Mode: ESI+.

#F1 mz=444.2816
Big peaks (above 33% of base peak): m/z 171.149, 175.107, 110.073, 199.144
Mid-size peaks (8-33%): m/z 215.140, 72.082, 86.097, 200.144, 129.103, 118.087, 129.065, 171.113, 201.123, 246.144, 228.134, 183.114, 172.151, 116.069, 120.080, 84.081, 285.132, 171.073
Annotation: Ion C20H38N5O6+, likely [M+H]+ of C20H37N5O6; structure open. tR 2.9 min.
Possible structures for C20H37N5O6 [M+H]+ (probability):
  CC(NC(=O)C(NC(=O)C(N)C(C)C)C(C)C)C(=O)NCC(=O)NC(C(=O)O)C(C)C (in silico) (19%)
  something else (81%)
Peaks:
  72.082 C4H10N+
  84.081 C5H10N+
  86.097 C5H12N+
  118.087 C5H12NO2+
  129.065 C5H9N2O2+
  129.103 C6H13N2O+
  171.113 C8H15N2O2+
  171.149 C9H19N2O+
  175.107 C7H15N2O3+
  183.114 C9H15N2O2+
  199.144 C10H19N2O2+
  200.144 C14H18N+
  215.140 C10H19N2O3+
  228.134 C10H18N3O3+

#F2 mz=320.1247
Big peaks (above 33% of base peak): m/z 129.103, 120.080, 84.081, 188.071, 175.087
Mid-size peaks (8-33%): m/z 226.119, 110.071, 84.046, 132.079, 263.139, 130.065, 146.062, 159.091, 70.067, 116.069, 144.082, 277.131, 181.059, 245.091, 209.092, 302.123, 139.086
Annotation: Small ions: 129.103 C6H13N2O+, 120.080 C8H10N+, 84.081 C5H10N+. Often a marker: 120.080 (phenylalanine immonium), 84.081 (lysine or pipecolate immonium); isomers are possible. Candidate ion formulas, none certain: C15H18N3O5+ 0.17. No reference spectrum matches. tR 2.7 min.

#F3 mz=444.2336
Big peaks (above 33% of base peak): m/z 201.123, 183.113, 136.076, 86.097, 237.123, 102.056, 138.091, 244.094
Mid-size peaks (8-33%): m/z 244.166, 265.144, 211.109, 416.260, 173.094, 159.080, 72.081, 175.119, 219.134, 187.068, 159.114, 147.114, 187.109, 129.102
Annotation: Small ions: 138.091 C8H12NO+, 136.076 C8H10NO+, 129.102 C6H13N2O+. Often a marker: 136.076 (tyrosine immonium); isomers are possible. No confident formula. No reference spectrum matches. tR 2.7 min.

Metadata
Source: Acinonyx jubatus
Mass spectrometer: maXis
Study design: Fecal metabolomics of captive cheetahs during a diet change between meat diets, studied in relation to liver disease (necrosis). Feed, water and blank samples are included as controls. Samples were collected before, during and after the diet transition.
Health: healthy
Material: feces
Method: C18 positive ESI maXis
Treatment: diet change to new meat diet
Study: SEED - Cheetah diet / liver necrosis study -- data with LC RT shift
